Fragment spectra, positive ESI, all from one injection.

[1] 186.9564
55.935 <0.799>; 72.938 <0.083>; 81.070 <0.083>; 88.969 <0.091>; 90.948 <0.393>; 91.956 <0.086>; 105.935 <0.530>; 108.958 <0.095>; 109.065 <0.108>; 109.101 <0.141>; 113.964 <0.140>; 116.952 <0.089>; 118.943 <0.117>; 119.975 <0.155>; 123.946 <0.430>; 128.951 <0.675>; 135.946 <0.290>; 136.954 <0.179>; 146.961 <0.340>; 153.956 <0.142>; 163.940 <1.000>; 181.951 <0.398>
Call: Likely inorganic or metal-containing ion. RT 343 s.

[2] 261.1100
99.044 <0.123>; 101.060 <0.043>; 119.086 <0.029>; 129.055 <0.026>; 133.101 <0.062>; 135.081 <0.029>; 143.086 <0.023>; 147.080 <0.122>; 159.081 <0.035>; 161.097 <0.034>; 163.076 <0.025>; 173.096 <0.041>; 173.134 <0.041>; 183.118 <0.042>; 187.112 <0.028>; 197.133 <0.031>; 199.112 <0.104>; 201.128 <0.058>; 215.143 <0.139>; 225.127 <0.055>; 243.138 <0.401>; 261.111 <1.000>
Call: The ion is C13H18NaO4+. This ion alone may not settle the call. RT 353 s.

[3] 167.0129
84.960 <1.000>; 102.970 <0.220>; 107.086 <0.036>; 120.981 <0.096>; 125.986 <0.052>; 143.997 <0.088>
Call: Likely inorganic or metal-containing ion. RT 384 s.

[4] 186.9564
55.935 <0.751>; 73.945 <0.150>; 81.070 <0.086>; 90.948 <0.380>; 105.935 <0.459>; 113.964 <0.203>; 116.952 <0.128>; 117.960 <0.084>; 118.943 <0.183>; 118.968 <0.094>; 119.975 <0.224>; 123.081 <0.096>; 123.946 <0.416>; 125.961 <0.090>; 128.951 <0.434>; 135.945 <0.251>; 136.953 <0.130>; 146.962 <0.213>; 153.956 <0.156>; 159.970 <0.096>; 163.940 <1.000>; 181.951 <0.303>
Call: Likely inorganic or metal-containing ion. RT 380 s.

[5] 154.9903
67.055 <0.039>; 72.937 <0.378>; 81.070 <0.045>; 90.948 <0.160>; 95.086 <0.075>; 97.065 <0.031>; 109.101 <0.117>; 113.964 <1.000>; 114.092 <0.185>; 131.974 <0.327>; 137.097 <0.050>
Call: Reads as iron adduct ion (FeC4H7N2O+). RT 338 s.

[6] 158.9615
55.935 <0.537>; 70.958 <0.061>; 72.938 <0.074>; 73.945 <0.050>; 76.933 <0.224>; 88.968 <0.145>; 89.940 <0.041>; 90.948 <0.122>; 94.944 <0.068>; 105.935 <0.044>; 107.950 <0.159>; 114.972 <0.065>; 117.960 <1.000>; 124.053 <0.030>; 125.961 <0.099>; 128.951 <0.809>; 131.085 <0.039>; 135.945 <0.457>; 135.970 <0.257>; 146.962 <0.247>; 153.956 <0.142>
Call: Likely inorganic or metal-containing ion. RT 405 s.

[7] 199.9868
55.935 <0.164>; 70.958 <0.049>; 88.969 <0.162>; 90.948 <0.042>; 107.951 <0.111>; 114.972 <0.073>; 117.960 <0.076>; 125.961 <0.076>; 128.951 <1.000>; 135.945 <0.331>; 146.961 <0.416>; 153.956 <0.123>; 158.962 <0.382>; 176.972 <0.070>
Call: Likely inorganic or metal-containing ion. RT 351 s.

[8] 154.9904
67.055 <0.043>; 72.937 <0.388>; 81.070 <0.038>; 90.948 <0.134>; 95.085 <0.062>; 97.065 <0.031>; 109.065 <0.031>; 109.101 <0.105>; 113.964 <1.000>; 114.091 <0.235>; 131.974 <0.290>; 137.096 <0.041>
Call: Reads as iron adduct ion (FeC4H7N2O+). RT 370 s.

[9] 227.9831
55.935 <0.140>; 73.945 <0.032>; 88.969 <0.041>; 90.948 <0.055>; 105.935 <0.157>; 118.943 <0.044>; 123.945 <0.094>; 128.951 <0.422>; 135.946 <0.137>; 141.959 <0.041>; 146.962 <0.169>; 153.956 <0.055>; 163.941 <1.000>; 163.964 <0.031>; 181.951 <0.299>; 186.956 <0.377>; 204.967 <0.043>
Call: Likely inorganic or metal-containing ion. RT 322 s.

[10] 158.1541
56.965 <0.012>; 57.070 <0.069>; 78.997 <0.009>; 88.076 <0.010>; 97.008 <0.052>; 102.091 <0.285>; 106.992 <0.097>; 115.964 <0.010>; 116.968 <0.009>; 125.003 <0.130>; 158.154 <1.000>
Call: C9H20NO+; most likely C9H19NO as [M+H]+. No structure assigned. RT 359 s.
Fragment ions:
  m/z 57.070 C4H9+ (loss of C5H11NO)
  m/z 102.091 C5H12NO+ (loss of C4H8)
  m/z 158.154 C9H20NO+ precursor

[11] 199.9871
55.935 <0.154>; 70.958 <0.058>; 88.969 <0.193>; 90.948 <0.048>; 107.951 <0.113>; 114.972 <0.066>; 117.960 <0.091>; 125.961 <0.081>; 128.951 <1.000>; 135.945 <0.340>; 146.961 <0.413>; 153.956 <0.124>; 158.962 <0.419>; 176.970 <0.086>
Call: Likely inorganic or metal-containing ion. RT 393 s.

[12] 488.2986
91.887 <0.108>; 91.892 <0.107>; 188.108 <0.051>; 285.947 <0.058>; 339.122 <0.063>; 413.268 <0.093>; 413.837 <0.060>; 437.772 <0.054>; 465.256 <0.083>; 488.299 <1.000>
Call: Ion formula probably C26H43NNaO6+. RT 389 s.

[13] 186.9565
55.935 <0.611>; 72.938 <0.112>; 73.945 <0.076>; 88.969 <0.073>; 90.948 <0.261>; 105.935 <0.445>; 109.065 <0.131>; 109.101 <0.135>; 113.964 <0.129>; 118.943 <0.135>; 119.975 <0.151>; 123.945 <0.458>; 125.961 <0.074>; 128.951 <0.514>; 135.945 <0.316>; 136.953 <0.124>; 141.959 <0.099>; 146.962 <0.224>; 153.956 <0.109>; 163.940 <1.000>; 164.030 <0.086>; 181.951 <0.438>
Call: Likely inorganic or metal-containing ion. RT 322 s.

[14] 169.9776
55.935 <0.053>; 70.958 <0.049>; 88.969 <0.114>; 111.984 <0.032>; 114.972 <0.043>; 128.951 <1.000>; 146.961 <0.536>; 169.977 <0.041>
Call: Likely inorganic or metal-containing ion. RT 385 s.

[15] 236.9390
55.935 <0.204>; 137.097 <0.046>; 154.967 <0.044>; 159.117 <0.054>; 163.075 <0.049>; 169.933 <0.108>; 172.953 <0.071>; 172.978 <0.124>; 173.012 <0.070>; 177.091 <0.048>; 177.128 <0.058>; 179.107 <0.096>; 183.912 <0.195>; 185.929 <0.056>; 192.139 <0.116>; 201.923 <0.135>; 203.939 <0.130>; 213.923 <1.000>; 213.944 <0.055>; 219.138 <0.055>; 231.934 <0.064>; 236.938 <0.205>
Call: Likely inorganic or metal-containing ion. RT 329 s.

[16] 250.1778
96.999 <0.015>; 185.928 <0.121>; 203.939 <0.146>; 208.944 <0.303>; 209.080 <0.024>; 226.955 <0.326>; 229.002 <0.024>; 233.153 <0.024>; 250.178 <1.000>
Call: Likely inorganic or metal-containing ion. RT 390 s.

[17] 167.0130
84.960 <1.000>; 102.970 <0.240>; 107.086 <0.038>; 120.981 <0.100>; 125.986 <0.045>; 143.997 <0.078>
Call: Likely inorganic or metal-containing ion. RT 331 s.

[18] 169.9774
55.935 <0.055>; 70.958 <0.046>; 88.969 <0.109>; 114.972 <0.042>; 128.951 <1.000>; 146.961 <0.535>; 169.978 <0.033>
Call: Likely inorganic or metal-containing ion. RT 335 s.

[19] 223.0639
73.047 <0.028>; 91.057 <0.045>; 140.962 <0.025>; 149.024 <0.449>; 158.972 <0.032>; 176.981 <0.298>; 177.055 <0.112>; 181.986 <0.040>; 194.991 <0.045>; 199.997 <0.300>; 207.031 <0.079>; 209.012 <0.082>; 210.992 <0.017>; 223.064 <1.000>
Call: Likely inorganic or metal-containing ion. A better scan would help confirm this. RT 378 s.

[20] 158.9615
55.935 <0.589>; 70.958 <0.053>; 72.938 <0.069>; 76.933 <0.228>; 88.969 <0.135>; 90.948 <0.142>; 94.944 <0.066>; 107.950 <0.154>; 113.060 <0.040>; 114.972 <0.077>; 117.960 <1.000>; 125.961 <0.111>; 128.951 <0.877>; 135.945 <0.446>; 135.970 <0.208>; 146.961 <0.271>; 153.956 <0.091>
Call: Likely inorganic or metal-containing ion. RT 378 s.

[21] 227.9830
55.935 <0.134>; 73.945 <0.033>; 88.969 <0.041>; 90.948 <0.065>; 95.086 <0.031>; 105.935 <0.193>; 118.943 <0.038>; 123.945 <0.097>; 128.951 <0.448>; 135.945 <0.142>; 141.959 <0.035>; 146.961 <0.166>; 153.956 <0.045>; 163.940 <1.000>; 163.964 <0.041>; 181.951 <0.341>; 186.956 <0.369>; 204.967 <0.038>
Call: Likely inorganic or metal-containing ion. RT 353 s.

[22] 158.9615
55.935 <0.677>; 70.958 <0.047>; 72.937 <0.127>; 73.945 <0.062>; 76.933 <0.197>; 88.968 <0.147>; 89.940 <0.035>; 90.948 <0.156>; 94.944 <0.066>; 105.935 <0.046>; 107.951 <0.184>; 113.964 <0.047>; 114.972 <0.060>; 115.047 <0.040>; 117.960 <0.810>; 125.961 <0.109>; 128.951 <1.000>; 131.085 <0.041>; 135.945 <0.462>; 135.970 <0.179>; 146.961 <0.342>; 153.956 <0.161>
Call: Likely inorganic or metal-containing ion. RT 322 s.

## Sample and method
Sample origin: Mus musculus
Mass spectrometer: Q Exactive
Preparation in this study: Microflow LC on a Q Exactive.
Study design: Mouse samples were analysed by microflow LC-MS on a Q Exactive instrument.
Method: microflow LC, Q Exactive
Study: 07192021 samples QE data
